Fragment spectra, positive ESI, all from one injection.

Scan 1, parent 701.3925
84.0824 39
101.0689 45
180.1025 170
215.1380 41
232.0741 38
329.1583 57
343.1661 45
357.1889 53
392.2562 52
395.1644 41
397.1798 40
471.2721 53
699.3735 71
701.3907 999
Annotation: Not annotated. Elutes at 4.1 min.

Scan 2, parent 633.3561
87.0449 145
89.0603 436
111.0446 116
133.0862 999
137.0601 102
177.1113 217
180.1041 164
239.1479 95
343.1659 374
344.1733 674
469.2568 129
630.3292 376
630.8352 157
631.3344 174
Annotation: By mass alone: 89.0603 C4H9O2+, 87.0449 C4H7O2+. Commonly read as 89.0603 (polyethylene glycol unit), though other structures fit. Elutes at 4.4 min.

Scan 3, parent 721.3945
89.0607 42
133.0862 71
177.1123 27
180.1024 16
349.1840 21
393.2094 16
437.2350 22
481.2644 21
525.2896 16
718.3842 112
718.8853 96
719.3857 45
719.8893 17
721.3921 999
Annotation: By mass alone: 89.0607 C4H9O2+. Commonly read as 89.0607 (polyethylene glycol unit), though other structures fit. Elutes at 4.5 min.

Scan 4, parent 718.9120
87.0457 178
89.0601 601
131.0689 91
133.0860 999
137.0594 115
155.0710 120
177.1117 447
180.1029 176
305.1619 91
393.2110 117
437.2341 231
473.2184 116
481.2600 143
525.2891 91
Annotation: By mass alone: 89.0601 C4H9O2+. Commonly read as 89.0601 (polyethylene glycol unit), though other structures fit. Elutes at 4.5 min.

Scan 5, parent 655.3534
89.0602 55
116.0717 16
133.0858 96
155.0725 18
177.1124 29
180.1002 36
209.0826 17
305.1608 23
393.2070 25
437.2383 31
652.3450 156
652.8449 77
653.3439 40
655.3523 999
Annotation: By mass alone: 116.0717 C5H10NO2+, 89.0602 C4H9O2+. Commonly read as 89.0602 (polyethylene glycol unit), though other structures fit. Elutes at 4.4 min.

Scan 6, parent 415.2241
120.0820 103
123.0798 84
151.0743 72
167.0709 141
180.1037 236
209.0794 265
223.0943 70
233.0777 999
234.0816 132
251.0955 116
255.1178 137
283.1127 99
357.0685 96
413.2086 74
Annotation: No confident match or formula. Elutes at 4.1 min.

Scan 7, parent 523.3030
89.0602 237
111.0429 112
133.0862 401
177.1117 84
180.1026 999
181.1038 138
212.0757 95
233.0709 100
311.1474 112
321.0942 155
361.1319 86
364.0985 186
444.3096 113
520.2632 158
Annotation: By mass alone: 89.0602 C4H9O2+. Commonly read as 89.0602 (polyethylene glycol unit), though other structures fit. Elutes at 4.2 min.

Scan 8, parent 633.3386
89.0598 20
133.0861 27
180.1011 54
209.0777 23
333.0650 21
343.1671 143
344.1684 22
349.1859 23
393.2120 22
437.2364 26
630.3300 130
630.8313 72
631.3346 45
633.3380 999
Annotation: By mass alone: 89.0598 C4H9O2+. Elutes at 4.3 min.

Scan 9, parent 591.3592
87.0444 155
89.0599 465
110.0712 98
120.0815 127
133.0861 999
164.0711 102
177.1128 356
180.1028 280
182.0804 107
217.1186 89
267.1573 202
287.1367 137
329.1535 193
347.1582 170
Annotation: By mass alone: 120.0815 C8H10N+, 89.0599 C4H9O2+, 87.0444 C4H7O2+. Commonly read as 89.0599 (polyethylene glycol unit), though other structures fit. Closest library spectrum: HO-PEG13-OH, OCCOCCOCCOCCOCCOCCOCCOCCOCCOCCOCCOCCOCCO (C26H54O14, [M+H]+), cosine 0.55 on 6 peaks; too weak to name it. Elutes at 3.9 min.

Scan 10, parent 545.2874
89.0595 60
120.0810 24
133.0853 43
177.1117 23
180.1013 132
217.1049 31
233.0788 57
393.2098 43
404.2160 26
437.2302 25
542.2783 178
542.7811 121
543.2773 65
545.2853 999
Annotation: By mass alone: 120.0810 C8H10N+, 89.0595 C4H9O2+. Commonly read as 89.0595 (polyethylene glycol unit), though other structures fit. Elutes at 4.2 min.

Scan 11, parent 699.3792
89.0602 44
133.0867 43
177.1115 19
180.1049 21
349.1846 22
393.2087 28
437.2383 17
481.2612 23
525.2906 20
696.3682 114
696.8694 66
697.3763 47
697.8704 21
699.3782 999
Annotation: By mass alone: 89.0602 C4H9O2+. Commonly read as 89.0602 (polyethylene glycol unit), though other structures fit. Elutes at 4.4 min.

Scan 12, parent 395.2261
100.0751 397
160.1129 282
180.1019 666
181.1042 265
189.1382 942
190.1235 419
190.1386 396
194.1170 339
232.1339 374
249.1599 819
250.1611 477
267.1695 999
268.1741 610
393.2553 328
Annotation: By mass alone: 160.1129 C11H14N+. Elutes at 4.2 min.

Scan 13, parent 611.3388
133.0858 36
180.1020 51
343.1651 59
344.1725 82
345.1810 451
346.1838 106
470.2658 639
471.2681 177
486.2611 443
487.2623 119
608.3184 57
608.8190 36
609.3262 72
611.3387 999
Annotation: No annotation. Elutes at 4.3 min.

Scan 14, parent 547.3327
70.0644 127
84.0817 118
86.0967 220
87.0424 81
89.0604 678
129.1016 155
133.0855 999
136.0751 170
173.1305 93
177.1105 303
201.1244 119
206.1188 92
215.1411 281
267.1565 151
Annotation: By mass alone: 89.0604 C4H9O2+, 86.0967 C5H12N+, 84.0817 C5H10N+, 70.0644 C4H8N+. Commonly read as 89.0604 (polyethylene glycol unit), 86.0967 (leucine or isoleucine immonium), though other structures fit. Elutes at 3.8 min.

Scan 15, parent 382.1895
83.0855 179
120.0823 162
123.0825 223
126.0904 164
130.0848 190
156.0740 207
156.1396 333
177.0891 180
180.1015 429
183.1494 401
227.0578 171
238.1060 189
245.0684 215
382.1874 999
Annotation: By mass alone: 156.1396 C9H18NO+, 83.0855 C6H11+. Elutes at 4.0 min.

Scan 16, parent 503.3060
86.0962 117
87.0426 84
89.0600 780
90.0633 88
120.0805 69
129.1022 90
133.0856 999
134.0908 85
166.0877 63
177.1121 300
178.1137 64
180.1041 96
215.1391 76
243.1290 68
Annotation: By mass alone: 120.0805 C8H10N+, 89.0600 C4H9O2+, 87.0426 C4H7O2+, 86.0962 C5H12N+. Commonly read as 89.0600 (polyethylene glycol unit), though other structures fit. Elutes at 3.7 min.

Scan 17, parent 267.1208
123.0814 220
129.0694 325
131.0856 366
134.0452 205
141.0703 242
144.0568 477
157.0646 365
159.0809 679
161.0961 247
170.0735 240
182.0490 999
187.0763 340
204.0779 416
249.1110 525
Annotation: Ion formula probably C14H19O5+. A better scan would help confirm this. (p = 0.73). Elutes at 3.8 min.
Peaks: 249.1110 C14H17O4+ (H2O lost); 187.0763 C12H11O2+ (C2H8O3 lost); 161.0961 C11H13O+ (C3H6O4 lost); 159.0809 C11H11O+ (C3H8O4 lost); 157.0646 C11H9O+ (C3H10O4 lost); 141.0703 C11H9+ (C3H10O5 lost); 131.0856 C10H11+ (C4H8O5 lost); 129.0694 C10H9+ (C4H10O5 lost)

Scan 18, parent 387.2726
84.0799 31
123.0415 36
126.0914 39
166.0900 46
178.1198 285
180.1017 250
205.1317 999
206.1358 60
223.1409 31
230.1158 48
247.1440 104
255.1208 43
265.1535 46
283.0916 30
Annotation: Ion formula C20H36N4NaO2+; adduct and structure open. A better scan would help confirm this. (p = 0.96). Elutes at 4.1 min.
Peaks: 230.1158 C12H17NNaO2+ (C8H19N3 lost); 180.1017 C10H14NO2+; 178.1198 C9H17NNaO+

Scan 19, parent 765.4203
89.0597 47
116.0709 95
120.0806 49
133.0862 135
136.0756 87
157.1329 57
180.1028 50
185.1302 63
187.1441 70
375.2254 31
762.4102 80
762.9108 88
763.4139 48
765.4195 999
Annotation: By mass alone: 120.0806 C8H10N+, 116.0709 C5H10NO2+, 89.0597 C4H9O2+. Commonly read as 120.0806 (phenylalanine immonium), 89.0597 (polyethylene glycol unit), though other structures fit. Elutes at 4.5 min.

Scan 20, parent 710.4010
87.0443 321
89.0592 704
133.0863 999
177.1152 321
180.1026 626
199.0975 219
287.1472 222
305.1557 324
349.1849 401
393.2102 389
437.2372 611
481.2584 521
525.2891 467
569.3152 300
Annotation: By mass alone: 89.0592 C4H9O2+, 87.0443 C4H7O2+. Commonly read as 89.0592 (polyethylene glycol unit), though other structures fit. Elutes at 4.5 min.

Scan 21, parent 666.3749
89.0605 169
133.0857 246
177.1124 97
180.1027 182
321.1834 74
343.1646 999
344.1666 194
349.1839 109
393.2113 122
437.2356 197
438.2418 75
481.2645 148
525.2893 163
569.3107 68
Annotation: By mass alone: 89.0605 C4H9O2+. Commonly read as 89.0605 (polyethylene glycol unit), though other structures fit. Formula candidates: C35H57NO9P+ (100% of fragment height). Elutes at 4.4 min.

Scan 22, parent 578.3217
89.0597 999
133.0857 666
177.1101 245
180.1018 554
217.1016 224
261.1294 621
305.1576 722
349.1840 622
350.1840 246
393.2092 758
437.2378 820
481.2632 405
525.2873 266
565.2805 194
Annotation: By mass alone: 89.0597 C4H9O2+. Commonly read as 89.0597 (polyethylene glycol unit), though other structures fit. Elutes at 4.3 min.

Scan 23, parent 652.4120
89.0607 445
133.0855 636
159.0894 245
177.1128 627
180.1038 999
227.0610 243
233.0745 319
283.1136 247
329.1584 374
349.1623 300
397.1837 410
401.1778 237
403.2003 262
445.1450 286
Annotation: Ion formula probably C28H62NO15+. A better scan would help confirm this. (p = 0.72). Elutes at 4.0 min.
Peaks: 349.1623 C19H25O6+; 329.1584 C16H25O7+; 283.1136 C21H15O+; 177.1128 C8H17O4+; 133.0855 C6H13O3+; 89.0607 C4H9O2+

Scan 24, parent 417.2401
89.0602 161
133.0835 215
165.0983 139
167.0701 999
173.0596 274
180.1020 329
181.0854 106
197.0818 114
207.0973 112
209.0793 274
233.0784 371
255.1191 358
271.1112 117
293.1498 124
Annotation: By mass alone: 89.0602 C4H9O2+. Commonly read as 89.0602 (polyethylene glycol unit), though other structures fit. Elutes at 4.2 min.

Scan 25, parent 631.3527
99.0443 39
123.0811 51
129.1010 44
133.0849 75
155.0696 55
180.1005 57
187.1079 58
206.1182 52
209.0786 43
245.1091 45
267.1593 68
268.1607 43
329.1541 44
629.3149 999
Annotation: Ion formula probably C28H55O15+. A better scan would help confirm this. Much of the strong signal is not assigned to this ion. Elutes at 3.9 min.

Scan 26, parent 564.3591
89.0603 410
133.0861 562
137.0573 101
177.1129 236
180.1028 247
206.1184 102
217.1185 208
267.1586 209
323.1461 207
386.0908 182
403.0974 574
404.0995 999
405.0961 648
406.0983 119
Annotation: Ion formula probably C24H54NO13+. Much of the strong signal is not assigned to this ion. Elutes at 3.8 min.

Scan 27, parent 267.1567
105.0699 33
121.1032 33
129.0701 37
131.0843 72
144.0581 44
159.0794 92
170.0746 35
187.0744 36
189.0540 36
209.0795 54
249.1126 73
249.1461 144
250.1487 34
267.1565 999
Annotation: Ion formula C15H23O4+; adduct and structure open. A better scan would help confirm this. Elutes at 3.8 min.

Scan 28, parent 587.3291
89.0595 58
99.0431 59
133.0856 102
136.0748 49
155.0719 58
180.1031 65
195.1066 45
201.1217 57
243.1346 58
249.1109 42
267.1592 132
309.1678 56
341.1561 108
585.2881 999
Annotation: Ion formula C26H51O14+; adduct and structure open. A better scan would help confirm this. Much of the strong signal is not assigned to this ion. Elutes at 3.8 min.

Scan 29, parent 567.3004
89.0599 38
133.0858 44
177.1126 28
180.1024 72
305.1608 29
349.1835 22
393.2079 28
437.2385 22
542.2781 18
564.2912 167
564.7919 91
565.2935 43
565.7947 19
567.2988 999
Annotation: By mass alone: 89.0599 C4H9O2+. Commonly read as 89.0599 (polyethylene glycol unit), though other structures fit. Elutes at 4.2 min.

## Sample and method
Source: Homo sapiens
Instrument: maXis
Preparation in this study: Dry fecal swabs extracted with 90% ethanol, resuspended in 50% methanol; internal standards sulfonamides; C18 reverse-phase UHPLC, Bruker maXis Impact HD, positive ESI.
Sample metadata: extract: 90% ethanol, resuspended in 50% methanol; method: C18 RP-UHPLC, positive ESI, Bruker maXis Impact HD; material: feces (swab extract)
Title: feeding study
